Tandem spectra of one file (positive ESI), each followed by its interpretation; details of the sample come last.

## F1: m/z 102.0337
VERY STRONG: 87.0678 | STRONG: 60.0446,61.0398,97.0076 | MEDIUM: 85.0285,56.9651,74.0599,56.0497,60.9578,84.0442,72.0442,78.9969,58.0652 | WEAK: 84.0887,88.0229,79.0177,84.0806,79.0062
Tentative composition C7H4N+. Another ion of the same compound would help confirm this. Some main peaks are unassigned, so the spectrum may be mixed. It comes off at 7.4 min.

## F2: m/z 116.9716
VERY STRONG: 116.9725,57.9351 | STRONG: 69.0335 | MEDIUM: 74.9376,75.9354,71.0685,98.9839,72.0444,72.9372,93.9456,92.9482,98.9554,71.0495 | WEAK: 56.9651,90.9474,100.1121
Likely inorganic or metal-containing ion. It comes off at 7.4 min.

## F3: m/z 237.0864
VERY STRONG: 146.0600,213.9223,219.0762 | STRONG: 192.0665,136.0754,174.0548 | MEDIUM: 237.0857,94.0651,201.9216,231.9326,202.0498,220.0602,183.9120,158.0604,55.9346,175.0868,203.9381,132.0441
Tentatively Formylkynurenine, NC(CC(=O)c1ccccc1NC=O)C(=O)O (C11H12N2O4, [M+H]+). It comes off at 7.4 min.
Assigned peaks: 237.0857 C11H13N2O4+ precursor | 220.0602 C11H10NO4+ loss of NH3 | 219.0762 C11H11N2O3+ loss of H2O | 202.0498 C11H8NO3+ loss of H2O + NH3 | 175.0868 C10H11N2O+ loss of CH2O3 | 174.0548 C10H8NO2+ loss of CH5NO2 | 158.0604 C10H8NO+ loss of CH5NO3 | 146.0600 C9H8NO+ loss of C2H5NO3 | 136.0754 C8H10NO+ | 132.0441 C8H6NO+ | 94.0651 C6H8N+
Possible structures for C11H12N2O4 [M+H]+ (probability): Formylkynurenine, NC(CC(=O)c1ccccc1NC=O)C(=O)O: 0.65 | 4-(2-aminophenyl)-2-formamido-4-oxobutanoic acid, Nc1ccccc1C(=O)CC(NC=O)C(=O)O: 0.05 | something else: 0.30

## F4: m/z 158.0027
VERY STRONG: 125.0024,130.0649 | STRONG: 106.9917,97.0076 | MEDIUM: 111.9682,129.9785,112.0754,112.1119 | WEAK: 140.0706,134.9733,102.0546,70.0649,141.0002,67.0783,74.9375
Unknown. It comes off at 7.5 min.

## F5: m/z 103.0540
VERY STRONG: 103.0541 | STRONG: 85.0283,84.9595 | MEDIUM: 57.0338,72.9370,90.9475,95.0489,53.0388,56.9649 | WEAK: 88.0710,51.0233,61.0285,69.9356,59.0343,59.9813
The ion is C8H7+. This scan alone may not settle the call. It comes off at 7.5 min.

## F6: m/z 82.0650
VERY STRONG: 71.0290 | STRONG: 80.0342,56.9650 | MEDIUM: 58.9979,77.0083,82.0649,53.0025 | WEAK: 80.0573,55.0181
The ion is C5H8N+. Another ion of the same compound would help confirm this. Some main peaks are unassigned, so the spectrum may be mixed. It comes off at 7.5 min.

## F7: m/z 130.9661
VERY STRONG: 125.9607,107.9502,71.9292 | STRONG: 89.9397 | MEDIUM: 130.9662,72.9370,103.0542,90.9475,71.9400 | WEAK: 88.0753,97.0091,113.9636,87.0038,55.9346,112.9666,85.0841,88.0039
Likely inorganic or metal-containing ion. It comes off at 7.5 min.

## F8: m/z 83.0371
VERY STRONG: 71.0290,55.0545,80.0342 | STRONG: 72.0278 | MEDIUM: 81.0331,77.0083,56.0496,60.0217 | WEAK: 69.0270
No annotation. It comes off at 7.5 min.

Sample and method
Source: Homo sapiens
Preparation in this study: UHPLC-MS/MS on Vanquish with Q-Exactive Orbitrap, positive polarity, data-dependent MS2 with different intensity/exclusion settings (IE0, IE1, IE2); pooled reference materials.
Run details: material: serum; method: LC-MS/MS positive, data-dependent MS2 setting IE2
Title: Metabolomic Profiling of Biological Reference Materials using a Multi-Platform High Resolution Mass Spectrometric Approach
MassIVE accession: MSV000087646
